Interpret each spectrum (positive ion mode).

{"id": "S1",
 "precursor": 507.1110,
 "peaks": [[331.082,100,"C17H15O7+ (C6H8O6 lost)"],[301.034,40,"C15H9O7+"],[332.086,14],[316.059,13],[177.055,12,"C10H9O3+"],[298.047,10],[302.040,4],[339.108,3],[145.029,3],[182.990,3]]}
Result: C23H23O13+; most likely C23H22O13 as [M+H]+. No structure assigned. Confidence 0.91. tR 2.4 min.
Possible structures for C23H22O13 [M+H]+ (probability): 0.13 7-GlcA tricin, COc1cc(-c2cc(=O)c3c(O)cc(OC4OC(C(=O)O)C(O)C(O)C4O)cc3o2)cc(OC)c1O; 0.87 something else

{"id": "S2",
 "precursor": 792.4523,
 "peaks": [[792.451,100,"C40H67NNaO13+ (precursor)"],[391.211,49],[239.127,44],[424.237,35],[409.220,27],[423.234,22],[207.100,17],[392.218,17],[225.102,17],[607.342,17],[406.232,10],[405.242,10],[240.137,9],[608.330,9],[256.139,9,"C9H22NO7+"],[575.314,8,"C30H48NaO9+"],[590.346,7],[110.105,6],[747.458,6],[173.098,6,"C12H13O+"],[180.111,5],[303.107,5]]}
Result: Tentative composition C40H67NNaO13+. Confidence 0.54. tR 4.3 min.

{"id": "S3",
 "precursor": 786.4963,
 "peaks": [[413.252,100],[185.118,73,"C10H17O3+"],[581.363,66,"C32H53O9+"],[395.235,66,"C29H31O+"],[167.108,57,"C10H15O2+"],[227.123,46],[111.079,40,"C7H11O+"],[369.229,28,"C20H33O6+"],[414.250,26,"C21H36NO7+"],[125.094,26,"C8H13O+"],[599.376,24,"C32H55O10+ (C9H17NO3 lost)"],[181.123,24,"C11H17O2+"],[107.087,22,"C8H11+"],[121.099,22],[582.370,22,"C31H52NO9+"],[209.120,19],[383.248,17],[199.132,15,"C11H19O3+"],[217.144,11,"C11H21O4+"],[297.136,11],[143.066,11],[351.254,10,"C21H35O4+"]]}
Result: Tentative composition C41H72NO13+. Confidence 0.84. tR 4.3 min.

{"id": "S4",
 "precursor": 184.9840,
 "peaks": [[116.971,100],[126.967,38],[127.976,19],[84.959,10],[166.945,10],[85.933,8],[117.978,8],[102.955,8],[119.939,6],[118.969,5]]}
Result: Likely inorganic or metal-containing ion. Confidence 0.80. tR 7.9 min.

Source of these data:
Mass spectrometer: Maxis II HD Bruker q-TOF
Run type: standard
Material: 2-hydroxy-2-(2-methoxy-2-oxoethyl)butanedioic acid
Study: NIH NGC Natural Products 2406 Standards analyzed by untargeted LC-MS/MS in positive ionization mode - part 1
